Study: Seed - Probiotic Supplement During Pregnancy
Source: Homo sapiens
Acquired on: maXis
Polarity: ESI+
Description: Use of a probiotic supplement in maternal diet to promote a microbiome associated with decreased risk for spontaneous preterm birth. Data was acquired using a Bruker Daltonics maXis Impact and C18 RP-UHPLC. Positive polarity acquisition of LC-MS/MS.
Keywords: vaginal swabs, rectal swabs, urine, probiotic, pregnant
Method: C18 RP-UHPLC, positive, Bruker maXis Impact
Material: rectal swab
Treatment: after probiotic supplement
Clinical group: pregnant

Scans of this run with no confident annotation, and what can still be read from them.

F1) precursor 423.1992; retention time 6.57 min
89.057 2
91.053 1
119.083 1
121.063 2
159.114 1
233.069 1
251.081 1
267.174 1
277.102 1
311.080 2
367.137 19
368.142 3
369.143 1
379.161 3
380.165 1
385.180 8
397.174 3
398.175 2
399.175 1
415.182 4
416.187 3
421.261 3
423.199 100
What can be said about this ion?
Tentative composition C20H32NaO8+. Estimated probability 0.51.
Peaks: 233.069: C9H13O7+ | 277.102: C13H18NaO5+ | 367.137: C16H24NaO8+ | 385.180: C17H30NaO8+ | 423.199: C20H32NaO8+ precursor

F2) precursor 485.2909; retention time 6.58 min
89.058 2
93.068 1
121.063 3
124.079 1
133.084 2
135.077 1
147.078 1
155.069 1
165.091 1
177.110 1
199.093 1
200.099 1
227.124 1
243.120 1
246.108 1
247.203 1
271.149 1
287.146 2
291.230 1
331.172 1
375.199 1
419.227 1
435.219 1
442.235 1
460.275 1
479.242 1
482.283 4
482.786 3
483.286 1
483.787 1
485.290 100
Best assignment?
Tentative composition C22H46O9P+. This scan alone may not settle the call.

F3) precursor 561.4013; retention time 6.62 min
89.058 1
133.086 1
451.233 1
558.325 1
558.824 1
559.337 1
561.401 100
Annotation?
Tentative composition C28H58NaO9+. This scan alone may not settle the call.
